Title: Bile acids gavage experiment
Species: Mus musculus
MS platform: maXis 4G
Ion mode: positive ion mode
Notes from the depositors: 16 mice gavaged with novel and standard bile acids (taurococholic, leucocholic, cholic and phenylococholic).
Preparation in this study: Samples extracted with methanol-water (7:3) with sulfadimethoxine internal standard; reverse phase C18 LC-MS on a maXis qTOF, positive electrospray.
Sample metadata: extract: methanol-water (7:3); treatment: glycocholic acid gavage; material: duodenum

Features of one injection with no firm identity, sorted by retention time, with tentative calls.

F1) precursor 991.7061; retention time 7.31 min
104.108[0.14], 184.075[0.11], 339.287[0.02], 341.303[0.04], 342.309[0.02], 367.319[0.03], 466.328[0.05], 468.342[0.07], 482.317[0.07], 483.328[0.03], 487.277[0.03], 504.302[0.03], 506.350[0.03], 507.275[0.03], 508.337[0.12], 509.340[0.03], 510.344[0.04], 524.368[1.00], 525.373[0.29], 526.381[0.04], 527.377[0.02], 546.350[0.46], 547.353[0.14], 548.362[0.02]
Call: Best ion formula, uncertain: C56H100N2O10P+. Another ion of the same compound would help confirm this. Much of the strong signal is not assigned to this ion.

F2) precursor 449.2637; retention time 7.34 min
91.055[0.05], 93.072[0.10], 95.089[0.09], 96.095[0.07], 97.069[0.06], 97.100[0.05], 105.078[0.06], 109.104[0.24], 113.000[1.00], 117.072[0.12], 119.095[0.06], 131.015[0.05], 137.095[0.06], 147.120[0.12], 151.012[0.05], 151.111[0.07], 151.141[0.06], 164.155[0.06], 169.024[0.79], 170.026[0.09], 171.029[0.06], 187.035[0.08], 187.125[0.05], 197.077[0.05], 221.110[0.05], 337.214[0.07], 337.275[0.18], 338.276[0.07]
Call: [M+H]+ of C22H41O7P; probably CCCCCC=CCC=CCCCCCCCC(=O)OCC(O)COP(=O)(O)OC or a near isomer. Much of the strong signal is not assigned to this ion.

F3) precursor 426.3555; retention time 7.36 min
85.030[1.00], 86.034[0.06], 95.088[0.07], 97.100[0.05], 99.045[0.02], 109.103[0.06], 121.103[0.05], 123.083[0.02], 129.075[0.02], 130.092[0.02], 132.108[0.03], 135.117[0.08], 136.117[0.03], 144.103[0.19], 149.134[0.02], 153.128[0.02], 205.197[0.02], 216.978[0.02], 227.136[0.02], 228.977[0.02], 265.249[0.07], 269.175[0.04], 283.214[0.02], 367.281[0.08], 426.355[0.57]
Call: The ion is C25H48NO4+. This scan alone may not settle the call. Much of the strong signal is not assigned to this ion.
